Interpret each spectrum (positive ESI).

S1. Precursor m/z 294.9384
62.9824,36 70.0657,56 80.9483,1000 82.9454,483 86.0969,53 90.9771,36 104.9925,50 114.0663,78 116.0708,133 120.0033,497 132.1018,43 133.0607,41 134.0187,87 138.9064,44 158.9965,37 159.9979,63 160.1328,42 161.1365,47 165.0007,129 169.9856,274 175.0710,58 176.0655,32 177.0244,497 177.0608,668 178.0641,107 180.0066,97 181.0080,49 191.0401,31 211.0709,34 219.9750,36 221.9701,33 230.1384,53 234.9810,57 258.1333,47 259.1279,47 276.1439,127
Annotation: Reads as inorganic or metal-containing ion. A better scan would help confirm this. Retention 0.2 min.

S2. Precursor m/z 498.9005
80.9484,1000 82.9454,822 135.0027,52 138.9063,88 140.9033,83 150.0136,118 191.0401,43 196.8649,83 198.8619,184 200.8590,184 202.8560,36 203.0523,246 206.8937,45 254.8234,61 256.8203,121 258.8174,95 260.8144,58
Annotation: Reads as inorganic or metal-containing ion. Retention 0.2 min.

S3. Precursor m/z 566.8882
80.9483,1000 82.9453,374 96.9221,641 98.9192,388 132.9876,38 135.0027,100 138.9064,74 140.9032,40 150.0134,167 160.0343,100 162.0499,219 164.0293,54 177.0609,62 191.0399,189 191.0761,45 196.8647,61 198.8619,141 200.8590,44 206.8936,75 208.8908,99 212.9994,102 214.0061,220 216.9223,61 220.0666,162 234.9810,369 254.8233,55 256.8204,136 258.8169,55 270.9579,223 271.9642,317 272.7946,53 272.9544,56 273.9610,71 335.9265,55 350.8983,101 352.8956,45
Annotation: Reads as inorganic or metal-containing ion. Retention 0.3 min.

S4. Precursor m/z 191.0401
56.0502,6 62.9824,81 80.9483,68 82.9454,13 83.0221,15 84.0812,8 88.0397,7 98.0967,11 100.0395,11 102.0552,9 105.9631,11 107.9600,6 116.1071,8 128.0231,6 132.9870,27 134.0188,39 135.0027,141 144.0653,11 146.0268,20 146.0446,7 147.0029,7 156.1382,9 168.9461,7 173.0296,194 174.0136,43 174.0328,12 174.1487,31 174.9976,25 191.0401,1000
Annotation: Neutral losses: NH3 to 174.0136, H2O to 173.0296. No confident formula. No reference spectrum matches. Retention 0.3 min.

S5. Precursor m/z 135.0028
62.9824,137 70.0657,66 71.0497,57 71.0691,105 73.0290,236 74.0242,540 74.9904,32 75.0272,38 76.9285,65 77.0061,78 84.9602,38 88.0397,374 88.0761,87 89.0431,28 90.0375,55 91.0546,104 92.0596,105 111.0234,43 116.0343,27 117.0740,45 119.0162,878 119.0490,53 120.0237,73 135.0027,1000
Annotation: No confident formula. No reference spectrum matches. Retention 0.3 min.

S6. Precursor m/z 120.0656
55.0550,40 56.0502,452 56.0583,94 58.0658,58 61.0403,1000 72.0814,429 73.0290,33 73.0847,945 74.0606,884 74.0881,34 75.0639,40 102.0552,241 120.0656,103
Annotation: Tentatively threonine, CC(O)C(N)C(=O)O (C4H9NO3, [M+H]+). Retention 0.3 min.

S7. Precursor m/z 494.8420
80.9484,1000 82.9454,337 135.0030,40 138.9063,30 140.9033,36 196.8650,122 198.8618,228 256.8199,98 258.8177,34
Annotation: Reads as inorganic or metal-containing ion. Retention 0.3 min.

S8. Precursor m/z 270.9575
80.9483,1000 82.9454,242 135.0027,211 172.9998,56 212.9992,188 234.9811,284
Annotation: Reads as inorganic or metal-containing ion. A better scan would help confirm this. Retention 0.3 min.

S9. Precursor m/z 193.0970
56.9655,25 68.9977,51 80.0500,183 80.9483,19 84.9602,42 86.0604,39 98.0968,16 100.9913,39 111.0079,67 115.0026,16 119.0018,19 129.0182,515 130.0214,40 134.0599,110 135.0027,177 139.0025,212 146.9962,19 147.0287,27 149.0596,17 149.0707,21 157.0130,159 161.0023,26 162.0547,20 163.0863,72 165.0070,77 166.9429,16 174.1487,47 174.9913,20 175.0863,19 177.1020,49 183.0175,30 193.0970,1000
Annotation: Composition C10H13N2O2+; not identified further. A better scan would help confirm this. Retention 0.3 min.

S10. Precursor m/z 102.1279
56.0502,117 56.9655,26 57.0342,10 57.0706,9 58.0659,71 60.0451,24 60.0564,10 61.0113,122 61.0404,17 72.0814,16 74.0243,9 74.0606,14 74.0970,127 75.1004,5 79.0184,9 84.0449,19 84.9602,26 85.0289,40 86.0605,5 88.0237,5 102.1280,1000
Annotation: Tentatively Triethylamine, CCN(CC)CC (C6H15N, [M+H]+). Retention 0.3 min.

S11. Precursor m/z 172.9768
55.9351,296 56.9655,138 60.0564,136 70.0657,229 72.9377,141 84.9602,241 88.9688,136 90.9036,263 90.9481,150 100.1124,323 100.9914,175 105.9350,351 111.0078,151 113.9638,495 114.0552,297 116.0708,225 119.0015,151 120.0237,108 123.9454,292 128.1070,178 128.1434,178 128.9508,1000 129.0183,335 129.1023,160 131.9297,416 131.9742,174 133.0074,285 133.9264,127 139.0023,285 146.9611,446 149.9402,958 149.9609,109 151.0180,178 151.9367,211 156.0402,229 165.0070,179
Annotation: Reads as inorganic or metal-containing ion. Retention 0.3 min.

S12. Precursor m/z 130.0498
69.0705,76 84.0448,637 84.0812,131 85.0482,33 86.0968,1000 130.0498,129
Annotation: Composition C5H8NO3+; not identified further. Much of the strong signal is not assigned to this ion. Retention 0.3 min.

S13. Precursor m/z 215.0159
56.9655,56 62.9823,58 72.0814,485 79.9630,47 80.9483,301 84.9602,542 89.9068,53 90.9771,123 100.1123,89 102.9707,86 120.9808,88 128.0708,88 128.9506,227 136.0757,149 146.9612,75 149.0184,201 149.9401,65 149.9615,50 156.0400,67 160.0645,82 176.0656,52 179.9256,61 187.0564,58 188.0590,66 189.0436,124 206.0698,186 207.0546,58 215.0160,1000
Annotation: Ion formula probably C6H8NaO7+. A better scan would help confirm this. Much of the strong signal is not assigned to this ion. Retention 0.3 min.

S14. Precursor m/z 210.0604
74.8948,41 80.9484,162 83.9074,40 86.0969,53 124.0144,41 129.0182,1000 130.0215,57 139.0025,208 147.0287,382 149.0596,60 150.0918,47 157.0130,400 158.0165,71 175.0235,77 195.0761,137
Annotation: Likely Citric acid, O=C(O)CC(O)(CC(=O)O)C(=O)O (C6H8O7, [M+NH4]+). Retention 0.3 min.
Peak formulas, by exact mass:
- 175.0235 C6H7O6+ loss of H2O + NH3
- 157.0130 C6H5O5+ loss of 2 H2O + NH3
- 147.0287 C5H7O5+ loss of CH5NO2
- 129.0182 C5H5O4+ loss of CH7NO3
Candidates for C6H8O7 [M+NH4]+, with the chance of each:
- Citric acid, O=C(O)CC(O)(CC(=O)O)C(=O)O, p=0.90
- not listed, p=0.10

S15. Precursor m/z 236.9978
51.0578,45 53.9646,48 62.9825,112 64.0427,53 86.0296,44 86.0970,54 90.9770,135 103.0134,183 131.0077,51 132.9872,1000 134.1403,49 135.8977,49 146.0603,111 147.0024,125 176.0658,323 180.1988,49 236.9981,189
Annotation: Reads as inorganic or metal-containing ion. A better scan would help confirm this. Retention 0.4 min.

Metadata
Organism: Homo sapiens
MS platform: Q Exactive
Study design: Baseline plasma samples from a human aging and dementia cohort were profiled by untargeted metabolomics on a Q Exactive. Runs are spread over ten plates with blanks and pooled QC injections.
Material: blood plasma
Data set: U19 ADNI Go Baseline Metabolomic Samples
